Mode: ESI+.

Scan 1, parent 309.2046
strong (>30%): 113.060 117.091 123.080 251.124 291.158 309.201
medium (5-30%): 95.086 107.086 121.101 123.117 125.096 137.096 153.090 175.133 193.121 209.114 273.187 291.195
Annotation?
Ion formula probably C18H29O4+. Retention time: 316 s.
Peaks: 291.195 C18H27O3+ (loss of H2O); 273.187 C18H25O2+ (loss of 2 H2O); 193.121 C12H17O2+ (loss of C6H12O2); 175.133 C9H19O3+ (loss of C9H10O); 153.090 C9H13O2+ (loss of C9H16O2); 137.096 C9H13O+ (loss of C9H16O3); 125.096 C8H13O+ (loss of C10H16O3); 123.117 C9H15+ (loss of C9H14O4); 123.080 C8H11O+ (loss of C10H18O3); 121.101 C9H13+ (loss of C9H16O4); 117.091 C6H13O2+ (loss of C12H16O2); 113.060 C6H9O2+ (loss of C12H20O2); 107.086 C8H11+; 95.086 C7H11+

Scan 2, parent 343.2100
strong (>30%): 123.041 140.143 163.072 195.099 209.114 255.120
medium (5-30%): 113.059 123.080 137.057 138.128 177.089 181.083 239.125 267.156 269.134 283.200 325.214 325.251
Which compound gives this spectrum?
Low-mass fragments fit 140.143 C9H18N+, 138.128 C9H16N+. No confident formula. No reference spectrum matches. Retention time: 316 s.

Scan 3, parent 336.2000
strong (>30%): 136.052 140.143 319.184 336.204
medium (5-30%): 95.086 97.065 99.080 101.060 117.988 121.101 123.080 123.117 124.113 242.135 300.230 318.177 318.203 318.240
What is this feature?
Ion formula probably C15H30NO7+. This spectrum alone may not be enough to confirm it. Retention time: 320 s.
Peaks: 336.204 C15H30NO7+ precursor; 136.052 C8H8O2+•; 123.117 C9H15+; 123.080 C8H11O+; 121.101 C9H13+; 101.060 C5H9O2+; 99.080 C6H11O+; 97.065 C6H9O+; 95.086 C7H11+

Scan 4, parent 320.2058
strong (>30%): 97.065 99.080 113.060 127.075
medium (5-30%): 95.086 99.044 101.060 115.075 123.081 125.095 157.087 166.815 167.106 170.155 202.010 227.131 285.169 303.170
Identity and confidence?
Formula candidates: C15H30NO6+ (82% of fragment height). Under C15H30NO6+: assigned ions: 285.169 C15H25O5+, 167.106 C10H15O2+, 157.087 C8H13O3+, 127.075 C7H11O2+, 125.095 C8H13O+, 123.081 C8H11O+, 115.075 C6H11O2+, 113.060 C6H9O2+, 101.060 C5H9O2+, 99.080 C6H11O+, 99.044 C5H7O2+, 97.065 C6H9O+, 95.086 C7H11+. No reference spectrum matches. Retention time: 323 s.

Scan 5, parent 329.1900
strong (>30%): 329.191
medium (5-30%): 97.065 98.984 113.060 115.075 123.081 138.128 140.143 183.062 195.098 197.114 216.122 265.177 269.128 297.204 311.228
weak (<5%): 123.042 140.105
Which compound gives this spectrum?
Low-mass fragments fit 140.143 C9H18N+, 138.128 C9H16N+, 123.081 C8H11O+, 113.060 C6H9O2+. No confident formula. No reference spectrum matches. Retention time: 325 s.

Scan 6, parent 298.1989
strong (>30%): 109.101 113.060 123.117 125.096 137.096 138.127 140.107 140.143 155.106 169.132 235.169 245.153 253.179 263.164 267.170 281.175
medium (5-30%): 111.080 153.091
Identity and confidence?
Neutral losses: CH3NO to 253.179. Formula candidates: C16H28NO4+ (91% of fragment height). Under C16H28NO4+: fragment formulas: 281.175 C16H25O4+, 263.164 C16H23O3+, 253.179 C15H25O3+, 245.153 C16H21O2+, 235.169 C15H23O2+, 155.106 C9H15O2+, 153.091 C9H13O2+, 137.096 C9H13O+, 125.096 C8H13O+, 123.117 C9H15+, 113.060 C6H9O2+, 111.080 C7H11O+, 109.101 C8H13+. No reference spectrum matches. Retention time: 327 s.

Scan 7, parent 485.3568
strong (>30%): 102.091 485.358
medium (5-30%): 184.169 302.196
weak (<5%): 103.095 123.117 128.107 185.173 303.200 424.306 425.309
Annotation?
[M+H]+ of C26H48N2O6, probably CC1(C)CC(OC(=O)CCC(=O)OC2CC(C)(C)N(CCO)C(C)(C)C2)CC(C)(C)N1CCO. Likely class: Piperidines. Retention time: 330 s.
Structure candidates for C26H48N2O6 [M+H]+, most likely first: CC1(C)CC(OC(=O)CCC(=O)OC2CC(C)(C)N(CCO)C(C)(C)C2)CC(C)(C)N1CCO (0.71); CCON1C(C)(C)CC(OC(=O)CCC(=O)OC2CC(C)(C)N(OCC)C(C)(C)C2)CC1(C)C (0.04); something else (0.25)
Peaks: 485.358 C26H49N2O6+ precursor; 424.306 C24H42NO5+ (loss of C2H7NO); 302.196 C15H28NO5+ (*OC(=O)CCC(=O)OC1CC(C)(C)N(CCO)C(C)(C)C1); 184.169 C11H22NO+ (*C1CC(C)(C)N(CCO)C(C)(C)C1); 128.107 C7H14NO+; 123.117 C9H15+; 102.091 C5H12NO+

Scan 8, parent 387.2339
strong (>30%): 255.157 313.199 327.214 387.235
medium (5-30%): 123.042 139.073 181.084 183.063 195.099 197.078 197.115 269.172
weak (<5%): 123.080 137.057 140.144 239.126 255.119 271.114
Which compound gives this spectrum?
C18H36NaO7+; most likely C18H36O7 as [M+Na]+. No structure assigned. Retention time: 331 s.
Peaks: 387.235 C18H36NaO7+ precursor; 327.214 C16H32NaO5+ (loss of C2H4O2); 313.199 C15H30NaO5+ (loss of C3H6O2); 271.114 C11H20NaO6+ (loss of C7H16O); 269.172 C13H26NaO4+ (loss of C5H10O3); 255.157 C12H24NaO4+ (loss of C6H12O3); 255.119 C11H20NaO5+ (loss of C7H16O2); 239.126 C11H20NaO4+ (loss of C7H16O3); 197.115 C9H18NaO3+ (loss of C9H18O4); 197.078 C8H14NaO4+ (loss of C10H22O3); 195.099 C9H16NaO3+ (loss of C9H20O4); 183.063 C7H12NaO4+; 181.084 C8H14NaO3+; 139.073 C6H12NaO2+; 137.057 C6H10NaO2+; 123.080 C8H11O+; 123.042 C5H8NaO2+

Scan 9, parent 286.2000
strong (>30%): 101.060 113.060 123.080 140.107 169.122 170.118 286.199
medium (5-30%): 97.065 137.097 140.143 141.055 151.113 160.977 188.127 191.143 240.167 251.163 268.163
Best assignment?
Ion formula probably C15H28NO4+. This scan alone may not settle the call. Retention time: 337 s.
Peaks: 286.199 C15H28NO4+ precursor; 251.163 C15H23O3+ (loss of H2O + NH3); 191.143 C13H19O+ (loss of C2H9NO3); 188.127 C9H18NO3+ (loss of C6H10O); 170.118 C9H16NO2+ (loss of C6H12O2); 169.122 C10H17O2+ (loss of C5H11NO2); 141.055 C7H9O3+ (loss of C8H19NO); 140.143 C9H18N+ (loss of C6H10O4); 140.107 C8H14NO+ (loss of C7H14O3); 137.097 C9H13O+ (loss of C6H15NO3); 123.080 C8H11O+ (loss of C7H17NO3); 113.060 C6H9O2+ (loss of C9H19NO2); 101.060 C5H9O2+ (loss of C10H19NO2); 97.065 C6H9O+ (loss of C9H19NO3)

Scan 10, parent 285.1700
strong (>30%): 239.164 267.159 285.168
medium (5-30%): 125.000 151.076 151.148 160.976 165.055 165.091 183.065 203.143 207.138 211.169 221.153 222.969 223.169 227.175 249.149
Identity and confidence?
Ion formula probably C15H25O5+. This scan alone may not settle the call. Retention time: 337 s.
Peaks: 285.168 C15H25O5+ precursor; 267.159 C15H23O4+ (loss of H2O); 249.149 C15H21O3+ (loss of 2 H2O); 239.164 C14H23O3+ (loss of CH2O2); 223.169 C14H23O2+ (loss of CH2O3); 221.153 C14H21O2+ (loss of CH2O2 + H2O); 211.169 C13H23O2+ (loss of C2H2O3); 207.138 C13H19O2+ (loss of C2H6O3); 203.143 C14H19O+ (loss of CH6O4); 183.065 C9H11O4+ (loss of C6H14O); 165.091 C10H13O2+ (loss of C5H12O3); 151.148 C11H19+ (loss of C4H6O5); 151.076 C9H11O2+ (loss of C6H14O3)

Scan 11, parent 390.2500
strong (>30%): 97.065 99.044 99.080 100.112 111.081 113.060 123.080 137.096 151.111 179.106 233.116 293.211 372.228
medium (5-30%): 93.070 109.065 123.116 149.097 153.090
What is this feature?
Low-mass fragments fit 149.097 C10H13O+, 123.116 C9H15+, 111.081 C7H11O+, 100.112 C6H14N+, 99.044 C5H7O2+, 93.070 C7H9+. No confident formula. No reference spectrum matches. Retention time: 338 s.

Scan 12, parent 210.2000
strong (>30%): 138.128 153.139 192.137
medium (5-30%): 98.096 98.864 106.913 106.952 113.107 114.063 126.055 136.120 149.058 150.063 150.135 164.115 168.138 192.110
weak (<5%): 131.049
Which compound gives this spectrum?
No confident formula. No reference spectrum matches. Retention time: 339 s.

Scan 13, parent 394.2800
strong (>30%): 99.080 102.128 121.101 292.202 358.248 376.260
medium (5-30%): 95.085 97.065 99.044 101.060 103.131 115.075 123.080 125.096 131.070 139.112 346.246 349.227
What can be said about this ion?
Low-mass fragments fit 121.101 C9H13+, 102.128 C6H16N+, 95.085 C7H11+. No confident formula. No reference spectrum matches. Retention time: 340 s.

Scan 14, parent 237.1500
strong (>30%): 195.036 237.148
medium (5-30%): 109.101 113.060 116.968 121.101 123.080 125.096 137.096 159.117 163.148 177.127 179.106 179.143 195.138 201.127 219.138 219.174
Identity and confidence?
Ion formula probably C14H21O3+. Retention time: 341 s.
Peaks: 237.148 C14H21O3+ precursor; 219.138 C14H19O2+ (loss of H2O); 201.127 C14H17O+ (loss of 2 H2O); 195.138 C12H19O2+ (loss of C2H2O); 179.143 C12H19O+ (loss of C2H2O2); 179.106 C11H15O2+ (loss of C3H6O); 177.127 C12H17O+ (loss of C2H4O2); 163.148 C12H19+ (loss of C2H2O3); 159.117 C12H15+ (loss of C2H6O3); 137.096 C9H13O+ (loss of C5H8O2); 125.096 C8H13O+ (loss of C6H8O2); 123.080 C8H11O+ (loss of C6H10O2); 121.101 C9H13+ (loss of C5H8O3); 113.060 C6H9O2+ (loss of C8H12O); 109.101 C8H13+ (loss of C6H8O3)

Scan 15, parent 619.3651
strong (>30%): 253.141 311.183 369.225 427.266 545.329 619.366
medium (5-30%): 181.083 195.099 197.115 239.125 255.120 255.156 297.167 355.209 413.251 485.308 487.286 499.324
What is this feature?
No confident formula. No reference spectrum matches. Retention time: 343 s.

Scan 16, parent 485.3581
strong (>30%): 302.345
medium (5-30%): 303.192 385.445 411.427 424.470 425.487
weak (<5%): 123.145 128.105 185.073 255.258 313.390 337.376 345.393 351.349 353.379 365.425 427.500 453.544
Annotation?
The ion is C26H49N2O6+. This scan alone may not settle the call. Much of the strong signal is not assigned to this ion. Retention time: 345 s.

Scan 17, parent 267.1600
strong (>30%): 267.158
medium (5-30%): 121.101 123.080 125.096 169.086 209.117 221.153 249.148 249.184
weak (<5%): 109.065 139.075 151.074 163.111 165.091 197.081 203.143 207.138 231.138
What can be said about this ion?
C15H23O4+; most likely C15H22O4 as [M+H]+. No structure assigned. Retention time: 345 s.
Peaks: 267.158 C15H23O4+ precursor; 249.148 C15H21O3+ (loss of H2O); 231.138 C15H19O2+ (loss of 2 H2O); 221.153 C14H21O2+ (loss of CH2O2); 209.117 C12H17O3+ (loss of C3H6O); 207.138 C13H19O2+ (loss of C2H4O2); 203.143 C14H19O+ (loss of CH2O2 + H2O); 197.081 C10H13O4+ (loss of C5H10); 169.086 C9H13O3+ (loss of C6H10O); 165.091 C10H13O2+ (loss of C5H10O2); 163.111 C11H15O+ (loss of C4H8O3); 139.075 C8H11O2+ (loss of C7H12O2); 125.096 C8H13O+ (loss of C7H10O3); 123.080 C8H11O+ (loss of C7H12O3); 121.101 C9H13+ (loss of C6H10O4); 109.065 C7H9O+ (loss of C8H14O3)

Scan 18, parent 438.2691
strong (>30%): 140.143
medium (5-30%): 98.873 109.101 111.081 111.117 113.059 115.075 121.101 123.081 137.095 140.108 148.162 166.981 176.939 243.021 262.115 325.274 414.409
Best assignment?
Low-mass fragments fit 140.143 C9H18N+, 123.081 C8H11O+, 121.101 C9H13+, 111.117 C8H15+, 111.081 C7H11O+, 109.101 C8H13+. No confident formula. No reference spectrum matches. Retention time: 345 s.

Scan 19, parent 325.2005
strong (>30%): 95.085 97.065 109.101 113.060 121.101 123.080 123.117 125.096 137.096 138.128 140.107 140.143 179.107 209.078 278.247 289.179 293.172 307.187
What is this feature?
Neutral losses: 2 H2O to 289.179. Low-mass fragments fit 140.143 C9H18N+, 138.128 C9H16N+, 123.117 C9H15+, 121.101 C9H13+, 109.101 C8H13+, 95.085 C7H11+. No confident formula. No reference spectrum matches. Retention time: 346 s.

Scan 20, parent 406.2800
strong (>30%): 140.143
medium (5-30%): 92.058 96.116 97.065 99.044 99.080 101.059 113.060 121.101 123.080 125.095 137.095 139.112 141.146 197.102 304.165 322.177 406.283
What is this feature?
Low-mass fragments fit 140.143 C9H18N+, 121.101 C9H13+, 113.060 C6H9O2+, 99.044 C5H7O2+. Formula candidates: C20H40NO7+ (64% of fragment height). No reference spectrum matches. Retention time: 347 s.

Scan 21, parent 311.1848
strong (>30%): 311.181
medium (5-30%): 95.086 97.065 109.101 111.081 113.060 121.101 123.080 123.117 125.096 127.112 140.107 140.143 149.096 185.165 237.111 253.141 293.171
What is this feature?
Low-mass fragments fit 149.096 C10H13O+, 140.143 C9H18N+, 123.117 C9H15+, 121.101 C9H13+, 109.101 C8H13+, 95.086 C7H11+. No confident formula. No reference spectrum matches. Retention time: 347 s.

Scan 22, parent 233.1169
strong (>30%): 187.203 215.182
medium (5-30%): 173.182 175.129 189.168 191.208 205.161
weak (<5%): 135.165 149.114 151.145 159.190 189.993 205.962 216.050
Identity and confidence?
The ion is C14H17O3+. This scan alone may not settle the call. Much of the strong signal is not assigned to this ion. Retention time: 349 s.

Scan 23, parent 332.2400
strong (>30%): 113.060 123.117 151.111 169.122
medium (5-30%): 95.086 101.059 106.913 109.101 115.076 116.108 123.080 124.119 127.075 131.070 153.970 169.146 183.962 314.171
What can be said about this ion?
Low-mass fragments fit 123.117 C9H15+, 116.108 C6H14NO+, 115.076 C6H11O2+, 109.101 C8H13+, 95.086 C7H11+. No confident formula. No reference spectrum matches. Retention time: 350 s.

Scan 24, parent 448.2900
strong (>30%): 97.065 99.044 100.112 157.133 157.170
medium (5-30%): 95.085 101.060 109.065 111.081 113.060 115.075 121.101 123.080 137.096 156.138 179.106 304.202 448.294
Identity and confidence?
Ion formula probably C22H42NO8+. This scan alone may not settle the call. Retention time: 357 s.
Peaks: 448.294 C22H42NO8+ precursor; 304.202 C19H28O3+•; 179.106 C11H15O2+; 156.138 C9H18NO+; 137.096 C9H13O+; 123.080 C8H11O+; 121.101 C9H13+; 115.075 C6H11O2+; 113.060 C6H9O2+; 111.081 C7H11O+; 109.065 C7H9O+; 101.060 C5H9O2+; 100.112 C6H14N+; 99.044 C5H7O2+; 97.065 C6H9O+; 95.085 C7H11+

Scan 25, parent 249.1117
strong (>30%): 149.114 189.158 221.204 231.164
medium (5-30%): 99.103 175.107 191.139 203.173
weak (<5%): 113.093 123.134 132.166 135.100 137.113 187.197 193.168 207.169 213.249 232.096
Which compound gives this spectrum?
The ion is C14H17O4+. This scan alone may not settle the call. Much of the strong signal is not assigned to this ion. Retention time: 359 s.

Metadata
Species: Homo sapiens
MS platform: LTQ Orbitrap Velos
Sample metadata: method: lipidomics LC-MS/MS positive mode, HSS T3 column, LTQ Orbitrap Velos; material: primary human airway epithelial cells; time: 24 h; treatment: icMERS-CoV infection
Project: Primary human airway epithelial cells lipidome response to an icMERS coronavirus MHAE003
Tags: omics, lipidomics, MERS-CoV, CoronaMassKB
